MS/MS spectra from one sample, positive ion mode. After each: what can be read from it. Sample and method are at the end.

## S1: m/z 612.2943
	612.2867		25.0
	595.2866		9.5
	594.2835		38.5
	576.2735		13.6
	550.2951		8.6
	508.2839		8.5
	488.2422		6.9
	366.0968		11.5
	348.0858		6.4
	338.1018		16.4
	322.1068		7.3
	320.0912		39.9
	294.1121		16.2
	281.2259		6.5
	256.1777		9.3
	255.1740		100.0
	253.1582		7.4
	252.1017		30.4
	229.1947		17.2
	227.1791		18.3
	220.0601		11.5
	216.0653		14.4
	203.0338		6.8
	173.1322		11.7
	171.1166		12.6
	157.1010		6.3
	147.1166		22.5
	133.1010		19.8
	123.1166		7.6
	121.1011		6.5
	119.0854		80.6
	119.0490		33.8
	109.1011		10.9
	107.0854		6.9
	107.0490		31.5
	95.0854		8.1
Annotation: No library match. Candidate ion formulas, none certain: C37H42NO7+ (score 0.86, explains 100%). If C37H42NO7+: fragment formulas: 594.2835 C37H40NO6+, 576.2735 C37H38NO5+, 550.2951 C36H40NO4+, 508.2839 C34H38NO3+, 488.2422 C30H34NO5+, 366.0968 C20H16NO6+, 348.0858 C20H14NO5+, 338.1018 C19H16NO5+, 322.1068 C19H16NO4+, 320.0912 C19H14NO4+, 294.1121 C18H16NO3+, 281.2259 C21H29+, 255.1740 C18H23O+, 253.1582 C18H21O+, 252.1017 C16H14NO2+, 229.1947 C17H25+, 227.1791 C17H23+, 220.0601 C11H10NO4+, 216.0653 C12H10NO3+, 203.0338 C11H7O4+, 173.1322 C13H17+, 171.1166 C13H15+, 157.1010 C12H13+, 147.1166 C11H15+, 133.1010 C10H13+, 123.1166 C9H15+, 119.0854 C9H11+, 119.0490 C8H7O+, 109.1011 C8H13+, 107.0854 C8H11+, 107.0490 C7H7O+, 95.0854 C7H11+. Mass differences fit H2O to 594.2835, 2 H2O to 576.2735. tR 6.5 min.

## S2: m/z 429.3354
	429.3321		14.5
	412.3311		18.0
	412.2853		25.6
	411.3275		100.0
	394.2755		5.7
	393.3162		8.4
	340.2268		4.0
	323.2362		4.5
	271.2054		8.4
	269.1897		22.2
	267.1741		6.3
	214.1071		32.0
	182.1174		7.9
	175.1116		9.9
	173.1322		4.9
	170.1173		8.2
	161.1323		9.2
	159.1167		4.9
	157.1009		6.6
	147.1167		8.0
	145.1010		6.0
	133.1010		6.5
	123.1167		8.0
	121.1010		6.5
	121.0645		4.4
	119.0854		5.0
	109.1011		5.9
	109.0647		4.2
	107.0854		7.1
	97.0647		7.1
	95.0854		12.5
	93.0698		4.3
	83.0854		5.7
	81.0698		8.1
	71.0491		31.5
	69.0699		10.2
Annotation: Likely formula C28H44O3 ([M+H]+, ion C28H45O3+). tR 6.6 min.

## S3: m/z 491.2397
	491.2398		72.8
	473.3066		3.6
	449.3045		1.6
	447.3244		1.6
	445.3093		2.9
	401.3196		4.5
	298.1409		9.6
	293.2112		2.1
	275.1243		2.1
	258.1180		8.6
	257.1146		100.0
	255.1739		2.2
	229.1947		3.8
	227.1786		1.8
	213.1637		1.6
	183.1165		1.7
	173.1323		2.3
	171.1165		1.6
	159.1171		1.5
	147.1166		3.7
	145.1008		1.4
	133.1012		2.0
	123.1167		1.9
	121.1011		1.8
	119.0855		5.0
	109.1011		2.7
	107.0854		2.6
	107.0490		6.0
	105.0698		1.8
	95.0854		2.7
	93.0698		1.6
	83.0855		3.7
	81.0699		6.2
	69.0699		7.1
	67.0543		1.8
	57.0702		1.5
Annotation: Tentative composition C28H36NaO6+. Estimated probability 0.86. tR 7.0 min.
Fragment ions: m/z 69.0699 C5H9+ | m/z 81.0699 C6H9+ | m/z 107.0490 C7H7O+ | m/z 119.0855 C9H11+ | m/z 257.1146 C14H18NaO3+ | m/z 491.2398 C28H36NaO6+ (precursor)

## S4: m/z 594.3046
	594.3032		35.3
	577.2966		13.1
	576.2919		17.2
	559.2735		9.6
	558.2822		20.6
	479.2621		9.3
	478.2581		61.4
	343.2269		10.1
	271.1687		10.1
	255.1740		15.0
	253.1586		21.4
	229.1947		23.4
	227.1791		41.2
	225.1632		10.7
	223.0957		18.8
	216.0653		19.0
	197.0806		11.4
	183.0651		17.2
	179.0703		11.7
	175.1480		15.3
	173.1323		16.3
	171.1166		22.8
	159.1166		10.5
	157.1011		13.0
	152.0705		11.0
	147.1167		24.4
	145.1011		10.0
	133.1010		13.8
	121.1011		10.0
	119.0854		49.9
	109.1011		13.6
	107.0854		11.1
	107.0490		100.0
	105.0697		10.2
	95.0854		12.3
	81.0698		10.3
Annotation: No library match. No formula scored well. Fragments with one fitting formula: 173.1323 C13H17+, 171.1166 C13H15+, 159.1166 C12H15+, 157.1011 C12H13+, 152.0705 C8H10NO2+, 147.1167 C11H15+, 145.1011 C11H13+, 133.1010 C10H13+, 119.0854 C9H11+, 109.1011 C8H13+, 107.0854 C8H11+, 107.0490 C7H7O+, 105.0697 C8H9+, 95.0854 C7H11+, 81.0698 C6H9+. tR 6.6 min.

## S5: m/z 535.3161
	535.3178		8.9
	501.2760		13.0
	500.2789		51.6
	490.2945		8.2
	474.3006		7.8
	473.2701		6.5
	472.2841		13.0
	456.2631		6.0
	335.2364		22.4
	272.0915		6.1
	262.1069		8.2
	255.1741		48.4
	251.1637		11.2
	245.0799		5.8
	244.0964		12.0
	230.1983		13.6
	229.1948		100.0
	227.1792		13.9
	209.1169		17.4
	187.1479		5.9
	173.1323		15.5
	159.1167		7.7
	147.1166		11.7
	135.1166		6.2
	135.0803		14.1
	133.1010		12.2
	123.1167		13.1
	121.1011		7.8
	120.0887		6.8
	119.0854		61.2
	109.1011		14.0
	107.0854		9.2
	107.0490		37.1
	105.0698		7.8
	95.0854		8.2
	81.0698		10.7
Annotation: Likely formula C32H39NO5 ([M+NH4]+, ion C32H43N2O5+). Estimated probability 0.85. tR 6.9 min.
Fragment ions: m/z 81.0698 C6H9+ | m/z 95.0854 C7H11+ | m/z 105.0698 C8H9+ | m/z 107.0490 C7H7O+ | m/z 107.0854 C8H11+ | m/z 109.1011 C8H13+ | m/z 119.0854 C9H11+ | m/z 123.1167 C9H15+ | m/z 133.1010 C10H13+ | m/z 135.0803 C9H11O+ | m/z 135.1166 C10H15+ | m/z 147.1166 C11H15+ | m/z 159.1167 C12H15+ | m/z 173.1323 C13H17+ | m/z 187.1479 C14H19+ | m/z 209.1169 C12H17O3+ | m/z 227.1792 C17H23+ | m/z 229.1948 C17H25+ | m/z 244.0964 C14H14NO3+ | m/z 245.0799 C14H13O4+ | m/z 251.1637 C15H23O3+ | m/z 255.1741 C18H23O+ | m/z 262.1069 C14H16NO4+ | m/z 272.0915 C15H14NO4+ | m/z 335.2364 C24H31O+ | m/z 472.2841 C31H38NO3+ (CH5NO2 lost) | m/z 474.3006 C31H40NO3+ (CH3NO2 lost) | m/z 490.2945 C31H40NO4+ (CH3NO lost) | m/z 500.2789 C32H38NO4+ (H2O + NH3 lost) | m/z 501.2760 C31H37N2O4+ (CH6O lost) | m/z 535.3178 C32H43N2O5+ (precursor)

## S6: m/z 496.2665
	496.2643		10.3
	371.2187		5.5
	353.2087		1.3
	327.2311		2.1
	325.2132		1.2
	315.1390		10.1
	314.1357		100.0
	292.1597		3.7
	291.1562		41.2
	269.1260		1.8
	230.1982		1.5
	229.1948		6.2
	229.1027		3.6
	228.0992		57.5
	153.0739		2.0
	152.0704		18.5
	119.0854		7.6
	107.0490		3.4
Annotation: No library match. No formula scored well. Fragments with one fitting formula: 152.0704 C8H10NO2+, 119.0854 C9H11+. tR 6.9 min.

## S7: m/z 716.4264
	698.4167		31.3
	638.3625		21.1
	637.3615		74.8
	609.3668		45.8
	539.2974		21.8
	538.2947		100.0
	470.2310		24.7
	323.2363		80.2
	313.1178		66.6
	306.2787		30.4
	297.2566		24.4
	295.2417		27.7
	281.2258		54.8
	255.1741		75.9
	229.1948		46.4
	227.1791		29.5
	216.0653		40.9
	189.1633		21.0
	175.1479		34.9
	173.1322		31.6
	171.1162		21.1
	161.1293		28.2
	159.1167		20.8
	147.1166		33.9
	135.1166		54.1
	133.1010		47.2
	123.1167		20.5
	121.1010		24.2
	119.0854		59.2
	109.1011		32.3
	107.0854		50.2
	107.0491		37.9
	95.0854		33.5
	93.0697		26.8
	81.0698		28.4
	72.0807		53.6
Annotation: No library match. Candidate ion formulas, none certain: C42H58N3O7+ (score 0.40, explains 100%). Mass differences fit H2O to 698.4167. Fragments with one fitting formula: 173.1322 C13H17+, 171.1162 C13H15+, 159.1167 C12H15+, 147.1166 C11H15+, 135.1166 C10H15+, 133.1010 C10H13+, 123.1167 C9H15+, 119.0854 C9H11+, 109.1011 C8H13+, 107.0854 C8H11+, 107.0491 C7H7O+, 95.0854 C7H11+, 93.0697 C7H9+, 81.0698 C6H9+, 72.0807 C4H10N+. tR 6.7 min.

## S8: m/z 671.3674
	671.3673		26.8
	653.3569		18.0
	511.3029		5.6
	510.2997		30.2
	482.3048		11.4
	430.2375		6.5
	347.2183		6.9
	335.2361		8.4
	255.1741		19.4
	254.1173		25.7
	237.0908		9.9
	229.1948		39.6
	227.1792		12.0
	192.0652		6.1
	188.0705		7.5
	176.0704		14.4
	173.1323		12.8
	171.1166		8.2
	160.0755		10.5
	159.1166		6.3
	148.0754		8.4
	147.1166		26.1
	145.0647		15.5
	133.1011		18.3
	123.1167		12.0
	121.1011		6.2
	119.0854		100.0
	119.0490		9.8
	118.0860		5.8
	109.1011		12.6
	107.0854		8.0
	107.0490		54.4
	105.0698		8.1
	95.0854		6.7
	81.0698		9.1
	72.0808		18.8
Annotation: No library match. Candidate ion formulas, none certain: C40H51N2O7+ (score 0.36, explains 100%). Mass differences fit H2O to 653.3569. Fragments with one fitting formula: 173.1323 C13H17+, 171.1166 C13H15+, 159.1166 C12H15+, 147.1166 C11H15+, 133.1011 C10H13+, 123.1167 C9H15+, 119.0854 C9H11+, 118.0860 C5H12NO2+, 109.1011 C8H13+, 107.0854 C8H11+, 107.0490 C7H7O+, 105.0698 C8H9+, 95.0854 C7H11+, 81.0698 C6H9+, 72.0808 C4H10N+. tR 6.6 min.

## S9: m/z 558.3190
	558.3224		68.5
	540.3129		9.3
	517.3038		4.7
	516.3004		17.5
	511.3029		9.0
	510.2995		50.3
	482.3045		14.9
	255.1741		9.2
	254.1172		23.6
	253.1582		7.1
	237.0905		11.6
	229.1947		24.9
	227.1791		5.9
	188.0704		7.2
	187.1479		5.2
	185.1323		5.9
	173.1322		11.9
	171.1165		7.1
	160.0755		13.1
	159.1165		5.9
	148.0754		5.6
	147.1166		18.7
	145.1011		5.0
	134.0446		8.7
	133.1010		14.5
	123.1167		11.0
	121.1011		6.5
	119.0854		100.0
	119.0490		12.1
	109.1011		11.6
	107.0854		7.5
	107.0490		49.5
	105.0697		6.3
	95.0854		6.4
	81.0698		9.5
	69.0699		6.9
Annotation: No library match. No formula scored well. Fragments with one fitting formula: 173.1322 C13H17+, 171.1165 C13H15+, 159.1165 C12H15+, 147.1166 C11H15+, 133.1010 C10H13+, 123.1167 C9H15+, 119.0854 C9H11+, 109.1011 C8H13+, 107.0854 C8H11+, 107.0490 C7H7O+, 105.0697 C8H9+, 95.0854 C7H11+, 81.0698 C6H9+, 69.0699 C5H9+. tR 6.8 min.

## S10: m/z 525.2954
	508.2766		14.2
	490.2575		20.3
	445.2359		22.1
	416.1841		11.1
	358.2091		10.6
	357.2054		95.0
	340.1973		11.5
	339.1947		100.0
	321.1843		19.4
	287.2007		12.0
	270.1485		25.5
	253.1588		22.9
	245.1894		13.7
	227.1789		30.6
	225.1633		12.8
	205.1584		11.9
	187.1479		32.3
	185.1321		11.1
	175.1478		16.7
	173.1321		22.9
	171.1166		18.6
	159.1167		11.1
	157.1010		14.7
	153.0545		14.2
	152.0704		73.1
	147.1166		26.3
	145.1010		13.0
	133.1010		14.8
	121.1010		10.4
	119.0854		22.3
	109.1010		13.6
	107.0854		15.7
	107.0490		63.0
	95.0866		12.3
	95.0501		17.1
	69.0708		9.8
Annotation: Tentative composition C26H47NaO7P+. Another ion of the same compound would help confirm this. Estimated probability 0.52. tR 6.4 min.
Fragment ions: m/z 107.0490 C7H7O+ | m/z 107.0854 C8H11+ | m/z 109.1010 C8H13+ | m/z 119.0854 C9H11+ | m/z 133.1010 C10H13+ | m/z 145.1010 C11H13+ | m/z 147.1166 C11H15+ | m/z 153.0545 C8H9O3+ | m/z 157.1010 C12H13+ | m/z 159.1167 C12H15+ | m/z 171.1166 C13H15+ | m/z 173.1321 C13H17+ | m/z 175.1478 C13H19+ | m/z 185.1321 C14H17+ | m/z 187.1479 C14H19+ | m/z 205.1584 C14H21O+ | m/z 225.1633 C17H21+ | m/z 227.1789 C17H23+ | m/z 245.1894 C17H25O+ | m/z 253.1588 C18H21O+ | m/z 287.2007 C19H27O2+ | m/z 445.2359 C22H38O7P+ (C4H9Na lost)

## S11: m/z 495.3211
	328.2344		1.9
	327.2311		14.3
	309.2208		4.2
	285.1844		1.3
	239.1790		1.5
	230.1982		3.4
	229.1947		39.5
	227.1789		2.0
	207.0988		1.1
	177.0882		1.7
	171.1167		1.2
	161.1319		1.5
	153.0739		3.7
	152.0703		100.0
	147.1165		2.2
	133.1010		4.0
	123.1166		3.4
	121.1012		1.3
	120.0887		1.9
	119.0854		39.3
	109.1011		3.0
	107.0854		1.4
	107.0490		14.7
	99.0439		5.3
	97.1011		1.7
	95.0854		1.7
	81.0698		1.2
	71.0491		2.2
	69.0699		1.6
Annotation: Tentative composition C30H43N2O4+. Estimated probability 0.57. tR 6.8 min.
Fragment ions: m/z 99.0439 C5H7O2+ | m/z 107.0490 C7H7O+ | m/z 119.0854 C9H11+ | m/z 152.0703 C8H10NO2+ | m/z 229.1947 C17H25+ | m/z 309.2208 C22H29O+ (C8H14N2O3 lost) | m/z 327.2311 C22H31O2+ (C8H12N2O2 lost)

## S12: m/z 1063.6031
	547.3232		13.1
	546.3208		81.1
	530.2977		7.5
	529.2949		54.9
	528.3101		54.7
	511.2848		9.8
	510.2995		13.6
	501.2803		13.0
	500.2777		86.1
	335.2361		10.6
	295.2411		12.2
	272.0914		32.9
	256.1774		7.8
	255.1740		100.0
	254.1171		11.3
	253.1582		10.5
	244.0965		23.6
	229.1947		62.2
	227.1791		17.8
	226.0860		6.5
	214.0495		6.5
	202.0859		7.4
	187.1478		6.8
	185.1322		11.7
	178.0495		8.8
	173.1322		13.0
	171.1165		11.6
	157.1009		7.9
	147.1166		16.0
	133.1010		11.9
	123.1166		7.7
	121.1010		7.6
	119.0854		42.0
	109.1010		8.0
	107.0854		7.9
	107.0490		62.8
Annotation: Likely formula C33H41NO5 ([2M+H]+, ion C66H83N2O10+). Another ion of the same compound would help confirm this. Estimated probability 0.73. tR 6.9 min.
Fragment ions: m/z 107.0490 C7H7O+ | m/z 107.0854 C8H11+ | m/z 109.1010 C8H13+ | m/z 119.0854 C9H11+ | m/z 123.1166 C9H15+ | m/z 133.1010 C10H13+ | m/z 147.1166 C11H15+ | m/z 157.1009 C12H13+ | m/z 171.1165 C13H15+ | m/z 173.1322 C13H17+ | m/z 178.0495 C9H8NO3+ | m/z 185.1322 C14H17+ | m/z 187.1478 C14H19+ | m/z 202.0859 C12H12NO2+ | m/z 214.0495 C12H8NO3+ | m/z 226.0860 C14H12NO2+ | m/z 227.1791 C17H23+ | m/z 229.1947 C17H25+ | m/z 244.0965 C14H14NO3+ | m/z 253.1582 C18H21O+ | m/z 254.1171 C16H16NO2+ | m/z 255.1740 C18H23O+ | m/z 272.0914 C15H14NO4+ | m/z 295.2411 C22H31+ | m/z 335.2361 C24H31O+ | m/z 500.2777 C32H38NO4+ | m/z 510.2995 C34H40NO3+ | m/z 511.2848 C34H39O4+

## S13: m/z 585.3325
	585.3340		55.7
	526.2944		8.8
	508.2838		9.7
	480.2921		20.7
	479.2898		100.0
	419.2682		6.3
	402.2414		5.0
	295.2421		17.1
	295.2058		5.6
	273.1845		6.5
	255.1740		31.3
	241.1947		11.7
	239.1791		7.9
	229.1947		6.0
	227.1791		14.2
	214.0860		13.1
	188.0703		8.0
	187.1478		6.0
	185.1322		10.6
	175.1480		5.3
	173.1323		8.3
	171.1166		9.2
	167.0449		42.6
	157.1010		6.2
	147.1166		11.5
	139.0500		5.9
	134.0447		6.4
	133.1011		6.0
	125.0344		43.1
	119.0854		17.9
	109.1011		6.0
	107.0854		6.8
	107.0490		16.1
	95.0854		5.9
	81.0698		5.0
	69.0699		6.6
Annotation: Tentative composition C36H45N2O5+. Another ion of the same compound would help confirm this. Estimated probability 0.56. tR 6.5 min.
Fragment ions: m/z 69.0699 C5H9+ | m/z 81.0698 C6H9+ | m/z 95.0854 C7H11+ | m/z 107.0490 C7H7O+ | m/z 107.0854 C8H11+ | m/z 109.1011 C8H13+ | m/z 119.0854 C9H11+ | m/z 125.0344 C5H5N2O2+ | m/z 133.1011 C10H13+ | m/z 134.0447 C4H8NO4+ | m/z 139.0500 C6H7N2O2+ | m/z 147.1166 C11H15+ | m/z 157.1010 C12H13+ | m/z 167.0449 C7H7N2O3+ | m/z 171.1166 C13H15+ | m/z 173.1323 C13H17+ | m/z 175.1480 C13H19+ | m/z 185.1322 C14H17+ | m/z 187.1478 C14H19+ | m/z 188.0703 C11H10NO2+ | m/z 214.0860 C13H12NO2+ | m/z 227.1791 C17H23+ | m/z 229.1947 C17H25+ | m/z 239.1791 C18H23+ | m/z 241.1947 C18H25+ | m/z 255.1740 C18H23O+ | m/z 273.1845 C18H25O2+ | m/z 295.2058 C21H27O+ | m/z 295.2421 C22H31+ | m/z 402.2414 C27H32NO2+ (C9H13NO3 lost) | m/z 419.2682 C27H35N2O2+ (C9H10O3 lost) | m/z 479.2898 C29H39N2O4+ (C7H6O lost) | m/z 508.2838 C34H38NO3+ (C2H7NO2 lost) | m/z 526.2944 C34H40NO4+ (C2H5NO lost) | m/z 585.3340 C36H45N2O5+ (precursor)

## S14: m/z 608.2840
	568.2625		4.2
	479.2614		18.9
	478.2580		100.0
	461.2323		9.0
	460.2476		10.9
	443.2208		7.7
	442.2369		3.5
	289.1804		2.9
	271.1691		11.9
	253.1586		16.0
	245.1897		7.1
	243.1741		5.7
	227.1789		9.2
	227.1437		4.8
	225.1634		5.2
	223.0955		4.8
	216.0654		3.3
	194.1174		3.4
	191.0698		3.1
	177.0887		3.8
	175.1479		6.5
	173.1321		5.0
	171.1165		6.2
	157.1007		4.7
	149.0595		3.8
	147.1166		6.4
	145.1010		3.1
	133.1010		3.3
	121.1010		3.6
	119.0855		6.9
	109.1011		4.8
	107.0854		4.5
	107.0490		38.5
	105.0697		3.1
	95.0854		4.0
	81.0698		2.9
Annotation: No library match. No formula scored well. Fragments with one fitting formula: 173.1321 C13H17+, 171.1165 C13H15+, 147.1166 C11H15+, 119.0855 C9H11+, 107.0490 C7H7O+. tR 6.5 min.

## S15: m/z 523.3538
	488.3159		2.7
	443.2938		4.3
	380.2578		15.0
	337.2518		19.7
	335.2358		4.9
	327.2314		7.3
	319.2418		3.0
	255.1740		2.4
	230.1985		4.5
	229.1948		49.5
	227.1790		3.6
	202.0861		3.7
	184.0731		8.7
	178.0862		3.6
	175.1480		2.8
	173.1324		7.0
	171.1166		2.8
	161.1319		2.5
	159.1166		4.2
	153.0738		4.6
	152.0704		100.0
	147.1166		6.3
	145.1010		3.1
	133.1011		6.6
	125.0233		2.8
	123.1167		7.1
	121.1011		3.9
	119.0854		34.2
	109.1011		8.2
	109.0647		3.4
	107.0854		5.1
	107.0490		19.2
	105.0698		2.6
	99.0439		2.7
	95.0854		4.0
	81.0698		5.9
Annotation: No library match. Candidate ion formulas, none certain: C32H47N2O4+ (score 0.10, explains 97%). Fragments with one fitting formula: 173.1324 C13H17+, 152.0704 C8H10NO2+, 147.1166 C11H15+, 133.1011 C10H13+, 123.1167 C9H15+, 119.0854 C9H11+, 109.1011 C8H13+, 107.0854 C8H11+, 107.0490 C7H7O+, 81.0698 C6H9+. tR 6.8 min.

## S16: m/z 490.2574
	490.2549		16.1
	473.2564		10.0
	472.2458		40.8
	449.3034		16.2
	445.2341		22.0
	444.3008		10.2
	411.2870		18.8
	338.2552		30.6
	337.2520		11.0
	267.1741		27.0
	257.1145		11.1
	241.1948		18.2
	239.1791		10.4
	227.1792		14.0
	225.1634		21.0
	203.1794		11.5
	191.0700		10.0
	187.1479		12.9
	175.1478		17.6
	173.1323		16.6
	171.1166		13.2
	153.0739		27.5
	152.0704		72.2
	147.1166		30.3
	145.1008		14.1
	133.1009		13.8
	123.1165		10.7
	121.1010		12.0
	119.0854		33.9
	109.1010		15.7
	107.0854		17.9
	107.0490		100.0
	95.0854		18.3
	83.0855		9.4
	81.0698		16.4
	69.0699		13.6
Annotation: Tentative composition C30H36NO5+. A better scan would help confirm this. Estimated probability 0.79. tR 6.8 min.
Fragment ions: m/z 69.0699 C5H9+ | m/z 81.0698 C6H9+ | m/z 83.0855 C6H11+ | m/z 95.0854 C7H11+ | m/z 107.0490 C7H7O+ | m/z 107.0854 C8H11+ | m/z 109.1010 C8H13+ | m/z 119.0854 C9H11+ | m/z 123.1165 C9H15+ | m/z 133.1009 C10H13+ | m/z 145.1008 C11H13+ | m/z 147.1166 C11H15+ | m/z 152.0704 C8H10NO2+ | m/z 171.1166 C13H15+ | m/z 173.1323 C13H17+ | m/z 175.1478 C13H19+ | m/z 187.1479 C14H19+ | m/z 191.0700 C11H11O3+ | m/z 203.1794 C15H23+ | m/z 225.1634 C17H21+ | m/z 227.1792 C17H23+ | m/z 239.1791 C18H23+ | m/z 241.1948 C18H25+ | m/z 267.1741 C19H23O+ | m/z 337.2520 C24H33O+ (C6H3NO4 lost) | m/z 490.2549 C30H36NO5+ (precursor)

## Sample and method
Organism or sample type: Alternaria
Mass spectrometer: Q Exactive
This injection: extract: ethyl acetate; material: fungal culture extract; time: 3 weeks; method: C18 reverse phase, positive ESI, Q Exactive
Title: Chemical and Genetic Fungal Diversity
Tags: LCMS, ALTERNARIA
